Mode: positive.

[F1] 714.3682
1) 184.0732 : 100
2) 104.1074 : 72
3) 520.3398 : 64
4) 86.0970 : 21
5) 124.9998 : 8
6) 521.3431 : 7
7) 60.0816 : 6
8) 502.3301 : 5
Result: Low-mass fragments fit 104.1074 C5H14NO+, 86.0970 C5H12N+. Commonly read as 104.1074 (choline), though other structures fit. RT 195 s.

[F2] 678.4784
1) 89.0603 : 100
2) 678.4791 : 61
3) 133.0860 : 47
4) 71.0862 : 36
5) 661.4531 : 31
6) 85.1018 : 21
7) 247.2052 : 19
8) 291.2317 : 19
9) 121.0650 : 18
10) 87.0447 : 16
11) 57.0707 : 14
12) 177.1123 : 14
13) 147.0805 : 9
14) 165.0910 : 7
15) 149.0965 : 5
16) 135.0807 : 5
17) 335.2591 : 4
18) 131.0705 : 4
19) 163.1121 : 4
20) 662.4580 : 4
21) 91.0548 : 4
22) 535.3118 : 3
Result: Tentatively CC(C)CCCCCCc1ccc(OCCOCCOCCOCCOCCOCCOCCOCCOCCOCCO)cc1 or a related isomer (C35H64O11, [M+NH4]+). Likely class: Phenol ethers. Confidence 0.52. RT 195 s.
Peaks: 678.4791: C35H68NO11+ precursor | 661.4531: C35H65O11+ loss of NH3 | 335.2591: C21H35O3+ | 177.1123: C8H17O4+ | 165.0910: C10H13O2+ | 149.0965: C10H13O+ | 147.0805: C10H11O+ | 135.0807: C9H11O+ | 133.0860: C6H13O3+ | 131.0705: C6H11O3+ | 121.0650: C8H9O+ | 89.0603: C4H9O2+ | 87.0447: C4H7O2+ | 85.1018: C6H13+ | 71.0862: C5H11+ | 57.0707: C4H9+
Chance of each structure for C35H64O11 [M+NH4]+: CCCCCCCCCc1ccc(OCCOCCOCCOCCOCCOCCOCCOCCOCCOCCO)cc1: 0.29 | CCCCCCC(C)(C)c1ccc(OCCOCCOCCOCCOCCOCCOCCOCCOCCOCCO)cc1: 0.14 | CC(C)C(C)CC(C)(C)c1ccc(OCCOCCOCCOCCOCCOCCOCCOCCOCCOCCO)cc1: 0.06 | CC(C)CCCCCCc1ccc(OCCOCCOCCOCCOCCOCCOCCOCCOCCOCCO)cc1: 0.03 | none of these: 0.48

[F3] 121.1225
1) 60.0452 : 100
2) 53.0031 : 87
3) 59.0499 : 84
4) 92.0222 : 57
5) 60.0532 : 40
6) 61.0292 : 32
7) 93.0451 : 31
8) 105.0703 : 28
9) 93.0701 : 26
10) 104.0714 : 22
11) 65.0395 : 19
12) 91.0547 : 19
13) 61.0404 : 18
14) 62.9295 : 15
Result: Unassigned. RT 195 s.

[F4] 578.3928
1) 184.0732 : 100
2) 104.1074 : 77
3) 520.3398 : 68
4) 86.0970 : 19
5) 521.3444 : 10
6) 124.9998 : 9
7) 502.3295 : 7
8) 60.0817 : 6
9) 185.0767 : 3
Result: Low-mass fragments fit 104.1074 C5H14NO+, 86.0970 C5H12N+. Commonly read as 104.1074 (choline), though other structures fit. RT 196 s.

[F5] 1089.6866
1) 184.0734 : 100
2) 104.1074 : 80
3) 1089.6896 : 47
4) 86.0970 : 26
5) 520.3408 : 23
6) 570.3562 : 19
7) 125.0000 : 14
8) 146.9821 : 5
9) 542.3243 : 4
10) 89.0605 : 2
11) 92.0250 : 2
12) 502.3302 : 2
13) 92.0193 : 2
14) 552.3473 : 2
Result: Low-mass fragments fit 104.1074 C5H14NO+, 86.0970 C5H12N+. Commonly read as 104.1074 (choline), though other structures fit. RT 198 s.

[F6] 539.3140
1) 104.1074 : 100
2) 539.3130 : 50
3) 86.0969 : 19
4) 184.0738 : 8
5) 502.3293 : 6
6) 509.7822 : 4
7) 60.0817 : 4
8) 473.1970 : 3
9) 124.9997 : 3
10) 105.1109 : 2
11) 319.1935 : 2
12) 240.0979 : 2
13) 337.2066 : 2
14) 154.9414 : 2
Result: Low-mass fragments fit 104.1074 C5H14NO+, 86.0969 C5H12N+. Commonly read as 104.1074 (choline), though other structures fit. RT 198 s.

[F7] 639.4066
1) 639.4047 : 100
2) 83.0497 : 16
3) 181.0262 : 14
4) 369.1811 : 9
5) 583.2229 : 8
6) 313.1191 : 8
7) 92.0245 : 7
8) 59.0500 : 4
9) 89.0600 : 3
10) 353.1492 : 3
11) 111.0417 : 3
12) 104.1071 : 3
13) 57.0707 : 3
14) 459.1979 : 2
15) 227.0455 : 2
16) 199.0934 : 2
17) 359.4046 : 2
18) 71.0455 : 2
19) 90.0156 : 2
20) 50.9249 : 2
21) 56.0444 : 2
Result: Low-mass fragments fit 104.1071 C5H14NO+, 92.0245 C4H2N3+, 89.0600 C4H9O2+, 83.0497 C5H7O+. Commonly read as 104.1071 (choline), 89.0600 (polyethylene glycol unit), though other structures fit. RT 199 s.

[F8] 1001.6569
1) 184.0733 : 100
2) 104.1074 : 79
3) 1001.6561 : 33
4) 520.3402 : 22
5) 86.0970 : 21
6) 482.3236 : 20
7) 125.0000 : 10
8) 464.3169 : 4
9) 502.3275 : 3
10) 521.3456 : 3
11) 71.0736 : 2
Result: Low-mass fragments fit 104.1074 C5H14NO+, 86.0970 C5H12N+. Commonly read as 104.1074 (choline), though other structures fit. RT 201 s.

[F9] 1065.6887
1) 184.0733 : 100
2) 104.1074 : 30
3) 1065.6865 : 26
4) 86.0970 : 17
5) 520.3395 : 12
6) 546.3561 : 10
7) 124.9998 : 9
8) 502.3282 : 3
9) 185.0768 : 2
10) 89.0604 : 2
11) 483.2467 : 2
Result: Low-mass fragments fit 104.1074 C5H14NO+, 86.0970 C5H12N+. Commonly read as 104.1074 (choline), though other structures fit. RT 203 s.

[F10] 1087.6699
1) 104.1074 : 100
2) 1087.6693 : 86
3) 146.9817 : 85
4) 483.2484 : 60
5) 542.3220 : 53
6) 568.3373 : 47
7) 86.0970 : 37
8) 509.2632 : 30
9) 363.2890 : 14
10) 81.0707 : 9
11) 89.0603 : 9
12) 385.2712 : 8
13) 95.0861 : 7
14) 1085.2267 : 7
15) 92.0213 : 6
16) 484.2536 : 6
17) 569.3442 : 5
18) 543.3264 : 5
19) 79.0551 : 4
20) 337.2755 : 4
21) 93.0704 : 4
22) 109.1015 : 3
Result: Probably LPC 20:4, C28H50NO7P, as [2M+H]+. This ion alone may not settle the call. Confidence 0.74. RT 204 s.
Peaks: 1087.6693: C56H101N2O14P2+ precursor | 385.2712: C20H37N2O5+ | 337.2755: C21H37O3+ | 104.1074: C5H14NO+ | 95.0861: C7H11+ | 93.0704: C7H9+ | 86.0970: C5H12N+ | 81.0707: C6H9+ | 79.0551: C6H7+

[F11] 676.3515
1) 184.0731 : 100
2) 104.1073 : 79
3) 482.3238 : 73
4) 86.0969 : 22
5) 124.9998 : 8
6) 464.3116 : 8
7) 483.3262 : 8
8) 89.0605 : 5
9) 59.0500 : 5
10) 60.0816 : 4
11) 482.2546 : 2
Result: Formula candidates: C36H54NO9S+, score 0.12. Low-mass fragments fit 104.1073 C5H14NO+, 89.0605 C4H9O2+, 86.0969 C5H12N+. Commonly read as 104.1073 (choline), though other structures fit. RT 204 s.

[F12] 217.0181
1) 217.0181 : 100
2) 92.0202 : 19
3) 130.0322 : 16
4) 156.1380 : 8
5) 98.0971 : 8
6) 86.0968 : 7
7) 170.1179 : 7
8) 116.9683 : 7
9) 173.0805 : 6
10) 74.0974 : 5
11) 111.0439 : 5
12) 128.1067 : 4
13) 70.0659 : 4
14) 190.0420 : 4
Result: Low-mass fragments fit 111.0439 C6H7O2+. RT 204 s.

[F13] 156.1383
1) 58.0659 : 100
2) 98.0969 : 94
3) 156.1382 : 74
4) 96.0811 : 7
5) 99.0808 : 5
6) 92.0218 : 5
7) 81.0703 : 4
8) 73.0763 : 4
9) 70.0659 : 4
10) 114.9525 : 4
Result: Tentatively Triacetonamine, CC1(C)CC(=O)CC(C)(C)N1 (C9H17NO, [M+H]+). Confidence 0.66. RT 205 s.
Peaks: 156.1382: C9H18NO+ precursor | 99.0808: C6H11O+ loss of C3H7N | 98.0969: C6H12N+ loss of C3H6O | 96.0811: C6H10N+ loss of C3H8O | 81.0703: C6H9+ loss of C3H9NO | 58.0659: C3H8N+ loss of C6H10O
Chance of each structure for C9H17NO [M+H]+: Triacetonamine, CC1(C)CC(=O)CC(C)(C)N1: 0.66 | none of these: 0.34

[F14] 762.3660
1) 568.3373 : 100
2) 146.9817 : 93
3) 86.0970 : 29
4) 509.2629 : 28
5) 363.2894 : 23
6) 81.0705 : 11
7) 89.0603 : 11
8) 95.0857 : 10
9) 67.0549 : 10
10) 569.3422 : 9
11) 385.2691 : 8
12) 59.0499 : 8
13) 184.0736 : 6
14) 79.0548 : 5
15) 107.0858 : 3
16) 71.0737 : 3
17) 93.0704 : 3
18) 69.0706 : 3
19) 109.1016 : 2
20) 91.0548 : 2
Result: Low-mass fragments fit 95.0857 C7H11+, 89.0603 C4H9O2+, 86.0970 C5H12N+, 81.0705 C6H9+, 79.0548 C6H7+, 67.0549 C5H7+. RT 205 s.

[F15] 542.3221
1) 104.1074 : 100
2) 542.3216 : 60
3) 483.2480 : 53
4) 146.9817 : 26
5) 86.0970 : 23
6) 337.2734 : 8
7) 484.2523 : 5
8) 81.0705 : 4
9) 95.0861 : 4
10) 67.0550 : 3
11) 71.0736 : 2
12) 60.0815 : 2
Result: C26H50NNaO7P+; most likely C26H50NO7P as [M+Na]+. No structure assigned. Likely class: Glycerophospholipids. Confidence 0.97. RT 206 s.
Peaks: 542.3216: C26H50NNaO7P+ precursor | 337.2734: C19H38NaO3+ | 146.9817: C2H5NaO4P+ | 104.1074: C5H14NO+ | 86.0970: C5H12N+ | 81.0705: C6H9+

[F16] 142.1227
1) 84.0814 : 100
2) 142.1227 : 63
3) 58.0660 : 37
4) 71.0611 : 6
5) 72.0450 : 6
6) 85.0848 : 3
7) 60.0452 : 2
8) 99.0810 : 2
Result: C8H16NO+; most likely C8H15NO as [M+H]+. No structure assigned. Confidence 0.72. RT 206 s.
Peaks: 142.1227: C8H16NO+ precursor | 84.0814: C5H10N+ loss of C3H6O | 72.0450: C3H6NO+ loss of C5H10 | 58.0660: C3H8N+ loss of C5H8O

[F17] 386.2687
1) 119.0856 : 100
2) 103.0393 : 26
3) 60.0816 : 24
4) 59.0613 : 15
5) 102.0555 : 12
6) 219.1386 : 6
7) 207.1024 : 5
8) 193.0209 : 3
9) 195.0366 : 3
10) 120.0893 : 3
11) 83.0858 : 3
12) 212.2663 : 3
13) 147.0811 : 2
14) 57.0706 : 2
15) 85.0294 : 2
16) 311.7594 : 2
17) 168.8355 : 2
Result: Formula candidates: C24H36NO3+, score 0.71. If right, neutral C24H35NO3, [M+H]+. Under C24H36NO3+: fragments: 219.1386 C14H19O2+, 207.1024 C12H15O3+, 119.0856 C9H11+, 103.0393 C4H7O3+, 102.0555 C4H8NO2+, 60.0816 C3H10N+. RT 207 s.

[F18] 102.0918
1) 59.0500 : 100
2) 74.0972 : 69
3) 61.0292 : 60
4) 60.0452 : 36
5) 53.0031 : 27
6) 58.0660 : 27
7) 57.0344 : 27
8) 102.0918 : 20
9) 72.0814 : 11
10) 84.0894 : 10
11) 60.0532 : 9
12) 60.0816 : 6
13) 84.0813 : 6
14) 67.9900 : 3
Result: Best ion formula, uncertain: C5H12NO+. Confidence 0.90. RT 207 s.
Peaks: 102.0918: C5H12NO+ precursor | 84.0813: C5H10N+ loss of H2O | 74.0972: C4H12N+ loss of CO | 72.0814: C4H10N+ loss of CH2O | 60.0816: C3H10N+ loss of C2H2O | 60.0452: C2H6NO+ loss of C3H6 | 59.0500: C3H7O+ loss of C2H5N | 58.0660: C3H8N+ loss of C2H4O | 57.0344: C3H5O+ loss of C2H7N

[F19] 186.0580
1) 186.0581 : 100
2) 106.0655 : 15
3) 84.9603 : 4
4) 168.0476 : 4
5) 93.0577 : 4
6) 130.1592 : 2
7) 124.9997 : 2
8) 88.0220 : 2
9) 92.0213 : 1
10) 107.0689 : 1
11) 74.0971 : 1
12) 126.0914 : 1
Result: Best ion formula, uncertain: C8H12NO2S+. Confidence 0.62. RT 207 s.
Peaks: 186.0581: C8H12NO2S+ precursor | 168.0476: C8H10NOS+ loss of H2O | 106.0655: C7H8N+ loss of CH4O2S | 93.0577: C6H7N+• | 88.0220: C3H6NS+ loss of C5H6O2

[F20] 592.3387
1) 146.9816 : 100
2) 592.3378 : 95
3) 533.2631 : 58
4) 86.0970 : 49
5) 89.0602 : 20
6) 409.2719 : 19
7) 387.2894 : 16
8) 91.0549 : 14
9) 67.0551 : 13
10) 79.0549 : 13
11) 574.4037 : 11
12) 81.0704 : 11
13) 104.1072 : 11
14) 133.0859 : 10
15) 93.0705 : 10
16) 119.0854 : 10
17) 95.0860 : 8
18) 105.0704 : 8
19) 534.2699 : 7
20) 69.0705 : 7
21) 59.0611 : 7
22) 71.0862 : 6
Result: Probably LPC 22:5, C30H52NO7P, as [M+Na]+. A better scan would help confirm this. Confidence 0.74. RT 207 s.
Peaks: 592.3378: C30H52NNaO7P+ precursor | 146.9816: C2H5NaO4P+ | 119.0854: C9H11+ | 105.0704: C8H9+ | 104.1072: C5H14NO+ | 95.0860: C7H11+ | 93.0705: C7H9+ | 91.0549: C7H7+ | 86.0970: C5H12N+ | 81.0704: C6H9+ | 79.0549: C6H7+ | 71.0862: C5H11+ | 69.0705: C5H9+ | 67.0551: C5H7+

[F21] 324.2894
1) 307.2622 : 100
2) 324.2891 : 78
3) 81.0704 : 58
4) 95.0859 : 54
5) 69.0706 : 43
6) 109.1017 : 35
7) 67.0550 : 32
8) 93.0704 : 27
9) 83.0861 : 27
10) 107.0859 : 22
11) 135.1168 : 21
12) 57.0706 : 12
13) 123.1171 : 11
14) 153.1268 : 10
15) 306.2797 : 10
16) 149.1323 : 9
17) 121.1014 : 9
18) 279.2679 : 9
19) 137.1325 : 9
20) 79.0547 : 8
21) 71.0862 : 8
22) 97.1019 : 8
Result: Ion formula C20H38NO2+; adduct and structure open. Confidence 1.00. RT 207 s.
Peaks: 324.2891: C20H38NO2+ precursor | 306.2797: C20H36NO+ loss of H2O | 149.1323: C11H17+ | 137.1325: C10H17+ | 135.1168: C10H15+ | 123.1171: C9H15+ | 121.1014: C9H13+ | 109.1017: C8H13+ | 107.0859: C8H11+ | 97.1019: C7H13+ | 95.0859: C7H11+ | 93.0704: C7H9+ | 83.0861: C6H11+ | 81.0704: C6H9+ | 79.0547: C6H7+ | 71.0862: C5H11+ | 69.0706: C5H9+ | 67.0550: C5H7+ | 57.0706: C4H9+

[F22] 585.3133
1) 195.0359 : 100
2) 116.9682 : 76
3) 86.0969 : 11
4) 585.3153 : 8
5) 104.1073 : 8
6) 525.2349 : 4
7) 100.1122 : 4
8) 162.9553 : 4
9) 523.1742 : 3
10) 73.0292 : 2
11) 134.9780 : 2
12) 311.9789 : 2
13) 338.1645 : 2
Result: Low-mass fragments fit 104.1073 C5H14NO+, 86.0969 C5H12N+. RT 207 s.

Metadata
Organism: Homo sapiens
Instrument: Q-Exactive MS
Study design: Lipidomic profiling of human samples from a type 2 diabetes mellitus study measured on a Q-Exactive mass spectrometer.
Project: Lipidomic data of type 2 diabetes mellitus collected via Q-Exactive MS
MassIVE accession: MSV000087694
